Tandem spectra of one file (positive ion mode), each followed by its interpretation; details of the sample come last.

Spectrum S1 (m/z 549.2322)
107.0496 ... 6
163.0388 ... 23 <C9H7O3+>
167.0705 ... 9
177.0538 ... 11
205.0472 ... 261 <C9H10NaO4+>
207.0658 ... 7
231.0629 ... 7
233.0792 ... 29 <C11H14NaO4+>
266.0759 ... 199 <C11H15NaO6+•>
267.0833 ... 37 <C11H16NaO6+>
279.0839 ... 6
305.1351 ... 9
519.2214 ... 10
549.2306 ... 999 <precursor>
Which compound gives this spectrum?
Ion formula probably C26H38NaO11+. (p = 0.52). RT = 5.5 min

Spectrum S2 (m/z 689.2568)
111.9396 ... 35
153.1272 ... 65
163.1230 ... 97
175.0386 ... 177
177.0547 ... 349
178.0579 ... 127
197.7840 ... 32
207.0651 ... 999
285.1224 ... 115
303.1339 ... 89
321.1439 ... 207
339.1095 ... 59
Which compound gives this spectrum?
Low-mass fragments fit 163.1230 C10H15N2+. Candidate ion formulas, none certain: C33H41N2O14+, score 0.14. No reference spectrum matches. RT = 5.5 min

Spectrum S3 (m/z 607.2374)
107.0493 ... 19 <C7H7O+>
161.0977 ... 17
185.0421 ... 19 <C6H10NaO5+>
192.0390 ... 186 <C8H9NaO4+•>
201.0377 ... 25 <C6H10NaO6+>
263.9892 ... 15
354.0925 ... 20 <C14H19NaO9+•>
365.1211 ... 186 <C16H22NaO8+>
367.0997 ... 45 <C15H20NaO9+>
437.1771 ... 39 <C20H30NaO9+>
502.0761 ... 18
577.2234 ... 36 <C27H38NaO12+ (loss of CH2O)>
603.5565 ... 17
607.2354 ... 999 <precursor>
What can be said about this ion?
Ion C28H40NaO13+, likely [M+Na]+ of C28H40O13; structure open. (p = 0.71). RT = 5.5 min

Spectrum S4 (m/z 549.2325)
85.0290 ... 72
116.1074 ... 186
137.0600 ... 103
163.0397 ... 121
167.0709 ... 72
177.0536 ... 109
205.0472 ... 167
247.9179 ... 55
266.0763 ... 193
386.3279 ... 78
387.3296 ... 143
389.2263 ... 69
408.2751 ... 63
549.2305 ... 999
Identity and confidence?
Ion formula probably C28H37O11+. A better scan would help confirm this. RT = 5.5 min

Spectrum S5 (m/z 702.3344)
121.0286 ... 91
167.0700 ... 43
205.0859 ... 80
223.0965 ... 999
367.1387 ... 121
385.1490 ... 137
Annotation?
Candidate ion formulas, none certain: C33H52NO15+, score 0.78. If right, neutral C33H48O15, [M+NH4]+. Assuming C33H52NO15+: peaks explained: 385.1490 C18H25O9+, 367.1387 C18H23O8+, 223.0965 C12H15O4+, 205.0859 C12H13O3+, 167.0700 C9H11O3+, 121.0286 C7H5O2+. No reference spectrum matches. RT = 5.5 min

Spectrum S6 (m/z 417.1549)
167.0703 ... 999 <C9H11O3+>
173.0597 ... 169 <C11H9O2+>
181.0495 ... 697 <C9H9O4+>
191.0702 ... 157 <C11H11O3+>
195.0654 ... 25
205.0860 ... 54 <C12H13O3+>
233.0809 ... 213 <C13H13O4+>
235.0959 ... 81 <C13H15O4+>
255.0653 ... 109 <C15H11O4+>
263.0915 ... 29
367.1168 ... 21
387.1443 ... 246 <C21H23O7+ (loss of CH2O)>
399.1441 ... 36
417.1545 ... 427 <precursor>
Identity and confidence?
[M+H-H2O]+ of C22H26O9; best candidate, uncertain: Ciwujiatone, COc1cc(C(=O)C2COC(c3cc(OC)c(O)c(OC)c3)C2CO)cc(OC)c1O. (p = 0.59). RT = 5.6 min.
Possible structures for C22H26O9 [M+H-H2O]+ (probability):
  Ciwujiatone, COc1cc(C(=O)C2COC(c3cc(OC)c(O)c(OC)c3)C2CO)cc(OC)c1O 0.59
  COc1cc(C2OCC3C2COC3(O)c2cc(OC)c(O)c(OC)c2)cc(OC)c1O (in silico) 0.03
  something else 0.38

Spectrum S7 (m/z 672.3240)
121.0287 ... 86 <C7H5O2+>
167.0703 ... 375 <C9H11O3+>
205.0859 ... 237 <C12H13O3+>
207.0652 ... 631 <C11H11O4+>
217.0859 ... 228 <C13H13O3+>
219.1010 ... 90 <C13H15O3+>
223.0964 ... 999 <C12H15O4+>
247.0963 ... 174 <C14H15O4+>
351.1222 ... 90 <C21H19O5+>
367.1384 ... 119 <C18H23O8+>
371.1479 ... 126
383.1488 ... 563
385.1489 ... 125 <C18H25O9+>
401.1593 ... 280
Which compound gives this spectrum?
Ion C32H50NO14+, likely [M+NH4]+ of C32H46O14; structure open. Likely class: Lignan glycosides. A better scan would help confirm this. (p = 0.87). RT = 5.6 min

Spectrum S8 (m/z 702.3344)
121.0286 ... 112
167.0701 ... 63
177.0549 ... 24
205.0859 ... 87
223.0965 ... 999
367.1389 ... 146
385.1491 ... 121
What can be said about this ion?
Candidate ion formulas, none certain: C33H52NO15+, score 0.78. If right, neutral C33H48O15, [M+NH4]+. Assuming C33H52NO15+: assigned ions: 385.1491 C18H25O9+, 367.1389 C18H23O8+, 223.0965 C12H15O4+, 205.0859 C12H13O3+, 167.0701 C9H11O3+, 121.0286 C7H5O2+. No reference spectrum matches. RT = 5.6 min

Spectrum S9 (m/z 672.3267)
121.0290 ... 89 <C7H5O2+>
167.0705 ... 329 <C9H11O3+>
175.0387 ... 80 <C10H7O3+>
205.0859 ... 204 <C12H13O3+>
207.0653 ... 999 <C11H11O4+>
217.0859 ... 213 <C13H13O3+>
219.1014 ... 111 <C13H15O3+>
223.0964 ... 724 <C12H15O4+>
247.0964 ... 182 <C14H15O4+>
367.1388 ... 101 <C18H23O8+>
371.1503 ... 123
383.1485 ... 463
385.1496 ... 94 <C18H25O9+>
401.1593 ... 274
Annotation?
Ion C32H50NO14+, likely [M+NH4]+ of C32H46O14; structure open. Likely class: Lignan glycosides. A better scan would help confirm this. (p = 0.85). RT = 5.6 min

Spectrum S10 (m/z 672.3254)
121.0284 ... 111 <C7H5O2+>
137.0596 ... 23
205.0858 ... 52 <C12H13O3+>
207.0650 ... 43 <C11H11O4+>
223.0964 ... 999 <C12H15O4+>
367.1374 ... 133 <C18H23O8+>
385.1487 ... 144 <C18H25O9+>
What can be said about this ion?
Ion C32H50NO14+, likely [M+NH4]+ of C32H46O14; structure open. A better scan would help confirm this. (p = 0.83). RT = 5.6 min

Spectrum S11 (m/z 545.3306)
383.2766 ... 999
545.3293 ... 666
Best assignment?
Neutral losses: C6H10O5 to 383.2766. Candidate ion formulas, none certain: C26H50NaO10+, score 0.51. If right, neutral C26H50O10, [M+Na]+. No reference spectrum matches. RT = 5.6 min

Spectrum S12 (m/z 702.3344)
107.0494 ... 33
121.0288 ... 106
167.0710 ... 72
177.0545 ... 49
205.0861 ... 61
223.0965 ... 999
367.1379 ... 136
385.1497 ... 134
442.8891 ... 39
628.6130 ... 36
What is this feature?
Candidate ion formulas, none certain: C33H52NO15+, score 0.70. If right, neutral C33H48O15, [M+NH4]+. Assuming C33H52NO15+: fragment formulas: 385.1497 C18H25O9+, 367.1379 C18H23O8+, 223.0965 C12H15O4+, 205.0861 C12H13O3+, 177.0545 C10H9O3+, 167.0710 C9H11O3+, 121.0288 C7H5O2+. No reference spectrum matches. RT = 5.6 min

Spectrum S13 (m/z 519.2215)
137.0597 ... 6
203.0682 ... 10 <C10H12NaO3+>
205.0472 ... 233 <C9H10NaO4+>
223.0572 ... 6
266.0759 ... 167 <C11H15NaO6+•>
267.0838 ... 23 <C11H16NaO6+>
279.0832 ... 5
415.1350 ... 6
489.2079 ... 5
519.2201 ... 999 <precursor>
Identity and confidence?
Ion formula probably C25H36NaO10+. This ion alone may not settle the call. (p = 0.60). RT = 5.6 min

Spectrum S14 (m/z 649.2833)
55.9951 ... 18
127.1074 ... 22
163.1132 ... 17
177.0543 ... 116 <C10H9O3+>
183.0592 ... 19
234.0860 ... 128 <C11H15NaO4+•>
365.0755 ... 30
365.1186 ... 123
409.1492 ... 28
437.1798 ... 37
456.2081 ... 27
473.2294 ... 66
649.2829 ... 999 <precursor>
Which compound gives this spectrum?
Ion C31H46NaO13+, likely [M+Na]+ of C31H46O13; structure open. A better scan would help confirm this. (p = 0.78). RT = 5.7 min

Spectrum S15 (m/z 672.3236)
167.0704 ... 573 <C9H11O3+>
205.0860 ... 270 <C12H13O3+>
217.0860 ... 430 <C13H13O3+>
219.1019 ... 219 <C13H15O3+>
247.0963 ... 273 <C14H15O4+>
249.1120 ... 460 <C14H17O4+>
265.1066 ... 84 <C14H17O5+>
330.1102 ... 118 <C18H18O6+•>
339.1228 ... 92 <C20H19O5+>
351.1214 ... 152 <C21H19O5+>
371.1479 ... 168
383.1487 ... 999
385.1654 ... 84
401.1595 ... 702
Which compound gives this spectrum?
Ion C32H50NO14+, likely [M+NH4]+ of C32H46O14; structure open. (p = 0.95). RT = 5.7 min

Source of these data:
Organism: Nandina domestica
MS platform: Orbitrap Fusion
Setting: botanical garden, adult live plants
Material: leaf
Study: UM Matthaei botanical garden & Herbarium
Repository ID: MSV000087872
